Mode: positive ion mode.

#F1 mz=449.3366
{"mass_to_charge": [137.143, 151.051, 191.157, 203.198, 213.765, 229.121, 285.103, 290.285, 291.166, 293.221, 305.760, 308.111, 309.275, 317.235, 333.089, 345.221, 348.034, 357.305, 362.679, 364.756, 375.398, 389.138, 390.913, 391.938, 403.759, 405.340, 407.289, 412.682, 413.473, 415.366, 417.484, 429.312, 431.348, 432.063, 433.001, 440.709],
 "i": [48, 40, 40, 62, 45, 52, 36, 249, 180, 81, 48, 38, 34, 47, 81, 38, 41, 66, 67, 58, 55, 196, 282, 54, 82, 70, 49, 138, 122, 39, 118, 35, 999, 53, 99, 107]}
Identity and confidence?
Tentative composition C26H45N2O4+. This scan alone may not settle the call. Some main peaks are unassigned, so the spectrum may be mixed. Eluted at 11.9 min.

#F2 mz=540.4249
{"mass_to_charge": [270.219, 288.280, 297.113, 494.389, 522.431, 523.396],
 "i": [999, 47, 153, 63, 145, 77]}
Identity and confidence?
Tentative composition C31H58NO6+. This scan alone may not settle the call. Eluted at 12.3 min.
Assigned peaks: 523.396: C31H55O6+ (loss of NH3)

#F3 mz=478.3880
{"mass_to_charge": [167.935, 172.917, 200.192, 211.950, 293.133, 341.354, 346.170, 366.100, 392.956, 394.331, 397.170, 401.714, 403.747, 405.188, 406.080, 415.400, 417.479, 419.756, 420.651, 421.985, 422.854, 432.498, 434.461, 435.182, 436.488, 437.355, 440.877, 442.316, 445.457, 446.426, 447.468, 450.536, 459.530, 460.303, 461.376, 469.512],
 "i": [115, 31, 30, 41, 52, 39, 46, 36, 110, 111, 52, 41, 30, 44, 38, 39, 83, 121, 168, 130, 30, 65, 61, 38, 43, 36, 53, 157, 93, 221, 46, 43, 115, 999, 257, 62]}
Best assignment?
Tentative composition C29H52NO4+. This scan alone may not settle the call. Some main peaks are unassigned, so the spectrum may be mixed. Eluted at 11.2 min.

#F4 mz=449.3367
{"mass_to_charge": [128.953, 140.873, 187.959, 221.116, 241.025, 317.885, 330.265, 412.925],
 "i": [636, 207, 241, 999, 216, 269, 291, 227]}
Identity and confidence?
Tentative composition C26H45N2O4+. Eluted at 12.3 min.

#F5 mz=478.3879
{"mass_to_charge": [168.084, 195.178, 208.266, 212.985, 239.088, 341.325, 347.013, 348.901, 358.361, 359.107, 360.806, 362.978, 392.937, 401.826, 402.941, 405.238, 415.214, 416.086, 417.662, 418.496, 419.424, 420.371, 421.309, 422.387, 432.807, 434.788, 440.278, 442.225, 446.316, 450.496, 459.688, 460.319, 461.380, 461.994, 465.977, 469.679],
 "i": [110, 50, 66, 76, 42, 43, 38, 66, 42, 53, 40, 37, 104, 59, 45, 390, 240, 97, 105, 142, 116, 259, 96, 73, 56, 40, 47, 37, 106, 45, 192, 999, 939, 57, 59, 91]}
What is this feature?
Ion formula C29H52NO4+; adduct and structure open. This scan alone may not settle the call. Some main peaks are unassigned, so the spectrum may be mixed. Eluted at 11.7 min.

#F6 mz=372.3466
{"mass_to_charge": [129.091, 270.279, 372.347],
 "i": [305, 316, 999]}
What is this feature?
Ion formula C22H46NO3+; adduct and structure open. This scan alone may not settle the call. Eluted at 11.3 min.
Assigned peaks: 372.347: C22H46NO3+ precursor | 270.279: C17H36NO+ (loss of C5H10O2) | 129.091: C7H13O2+

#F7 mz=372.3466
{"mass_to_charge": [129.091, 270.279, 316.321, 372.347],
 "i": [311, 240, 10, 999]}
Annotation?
Tentative composition C22H46NO3+. This scan alone may not settle the call. Eluted at 11.9 min.
Assigned peaks: 372.347: C22H46NO3+ precursor | 270.279: C17H36NO+ (loss of C5H10O2) | 129.091: C7H13O2+

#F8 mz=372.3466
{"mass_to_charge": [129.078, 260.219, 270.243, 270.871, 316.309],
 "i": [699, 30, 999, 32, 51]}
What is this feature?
Tentative composition C22H46NO3+. Eluted at 11.9 min.
Assigned peaks: 270.243: C16H32NO2+ (loss of C6H14O)

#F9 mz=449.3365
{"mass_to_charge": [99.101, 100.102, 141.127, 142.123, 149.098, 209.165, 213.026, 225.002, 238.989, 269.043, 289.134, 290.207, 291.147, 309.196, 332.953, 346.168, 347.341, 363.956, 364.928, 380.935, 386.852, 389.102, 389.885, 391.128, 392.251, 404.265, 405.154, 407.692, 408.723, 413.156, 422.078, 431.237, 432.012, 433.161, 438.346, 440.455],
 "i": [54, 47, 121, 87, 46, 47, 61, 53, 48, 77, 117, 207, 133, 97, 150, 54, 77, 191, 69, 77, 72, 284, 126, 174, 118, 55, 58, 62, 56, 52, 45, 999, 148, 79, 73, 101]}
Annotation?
Tentative composition C26H45N2O4+. This scan alone may not settle the call. Some main peaks are unassigned, so the spectrum may be mixed. Eluted at 11.5 min.

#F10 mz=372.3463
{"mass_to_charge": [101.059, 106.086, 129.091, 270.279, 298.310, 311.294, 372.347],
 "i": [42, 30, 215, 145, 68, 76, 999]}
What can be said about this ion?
Tentative composition C22H46NO3+. This scan alone may not settle the call. Eluted at 11.6 min.
Assigned peaks: 372.347: C22H46NO3+ precursor | 311.294: C20H39O2+ (loss of C2H7NO) | 298.310: C19H40NO+ (loss of C3H6O2) | 270.279: C17H36NO+ (loss of C5H10O2) | 129.091: C7H13O2+ | 106.086: C4H12NO2+ | 101.059: C5H9O2+

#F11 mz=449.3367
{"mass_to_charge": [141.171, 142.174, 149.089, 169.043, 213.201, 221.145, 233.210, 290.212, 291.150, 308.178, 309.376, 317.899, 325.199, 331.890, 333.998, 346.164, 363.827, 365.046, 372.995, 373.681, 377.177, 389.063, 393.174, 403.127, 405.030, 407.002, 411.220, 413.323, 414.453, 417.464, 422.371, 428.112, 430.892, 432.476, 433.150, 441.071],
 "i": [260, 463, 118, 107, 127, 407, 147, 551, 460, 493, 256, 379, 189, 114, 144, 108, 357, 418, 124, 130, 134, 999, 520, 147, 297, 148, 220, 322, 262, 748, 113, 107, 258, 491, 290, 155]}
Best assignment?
Tentative composition C26H45N2O4+. This scan alone may not settle the call. Some main peaks are unassigned, so the spectrum may be mixed. Eluted at 12.3 min.

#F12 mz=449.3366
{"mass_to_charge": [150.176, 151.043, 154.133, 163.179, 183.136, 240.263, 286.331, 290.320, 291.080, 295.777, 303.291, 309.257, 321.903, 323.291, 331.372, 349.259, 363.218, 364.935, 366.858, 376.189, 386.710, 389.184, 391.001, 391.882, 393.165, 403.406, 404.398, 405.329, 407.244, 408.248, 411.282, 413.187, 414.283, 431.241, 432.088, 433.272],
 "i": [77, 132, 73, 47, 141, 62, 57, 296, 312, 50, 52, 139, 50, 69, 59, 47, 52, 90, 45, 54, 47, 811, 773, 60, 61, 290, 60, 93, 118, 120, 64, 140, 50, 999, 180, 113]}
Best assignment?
Tentative composition C26H45N2O4+. This scan alone may not settle the call. Some main peaks are unassigned, so the spectrum may be mixed. Eluted at 11.2 min.

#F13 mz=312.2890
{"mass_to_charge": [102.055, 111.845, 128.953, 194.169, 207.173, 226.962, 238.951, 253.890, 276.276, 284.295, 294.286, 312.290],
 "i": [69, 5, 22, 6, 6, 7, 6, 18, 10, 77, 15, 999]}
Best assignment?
C19H38NO2+; most likely C19H37NO2 as [M+H]+. No structure assigned. Eluted at 11.5 min.
Assigned peaks: 312.290: C19H38NO2+ precursor | 284.295: C18H38NO+ (loss of CO) | 102.055: C4H8NO2+

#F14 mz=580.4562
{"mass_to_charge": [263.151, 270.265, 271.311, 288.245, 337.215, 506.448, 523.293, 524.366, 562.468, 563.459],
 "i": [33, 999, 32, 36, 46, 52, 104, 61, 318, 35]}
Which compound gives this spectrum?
Tentative composition C34H62NO6+. This scan alone may not settle the call. Some main peaks are unassigned, so the spectrum may be mixed. Eluted at 12.0 min.

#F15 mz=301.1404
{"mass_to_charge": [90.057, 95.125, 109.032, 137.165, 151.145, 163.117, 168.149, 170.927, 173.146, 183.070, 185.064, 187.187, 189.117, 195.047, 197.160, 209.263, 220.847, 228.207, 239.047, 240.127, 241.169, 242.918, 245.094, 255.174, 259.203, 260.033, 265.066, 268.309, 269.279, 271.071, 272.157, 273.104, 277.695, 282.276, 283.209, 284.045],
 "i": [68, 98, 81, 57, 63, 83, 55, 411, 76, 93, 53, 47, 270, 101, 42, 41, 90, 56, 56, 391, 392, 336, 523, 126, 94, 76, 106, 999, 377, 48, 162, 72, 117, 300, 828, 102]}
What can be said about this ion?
Ion formula C16H22NaO4+; adduct and structure open. This scan alone may not settle the call. Eluted at 12.0 min.

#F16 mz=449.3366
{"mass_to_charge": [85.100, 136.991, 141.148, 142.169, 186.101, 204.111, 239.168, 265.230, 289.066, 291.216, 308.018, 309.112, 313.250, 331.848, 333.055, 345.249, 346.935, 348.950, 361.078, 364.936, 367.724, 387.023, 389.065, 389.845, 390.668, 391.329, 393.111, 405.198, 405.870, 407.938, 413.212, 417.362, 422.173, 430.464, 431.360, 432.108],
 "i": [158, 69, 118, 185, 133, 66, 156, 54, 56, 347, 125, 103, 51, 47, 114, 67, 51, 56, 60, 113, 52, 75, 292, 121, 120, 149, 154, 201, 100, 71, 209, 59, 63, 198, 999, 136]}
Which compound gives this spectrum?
Tentative composition C26H45N2O4+. This scan alone may not settle the call. Some main peaks are unassigned, so the spectrum may be mixed. Eluted at 11.7 min.

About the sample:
Species: Homo sapiens
Extract: modified Folch chloroform/methanol
Material: plasma
Method: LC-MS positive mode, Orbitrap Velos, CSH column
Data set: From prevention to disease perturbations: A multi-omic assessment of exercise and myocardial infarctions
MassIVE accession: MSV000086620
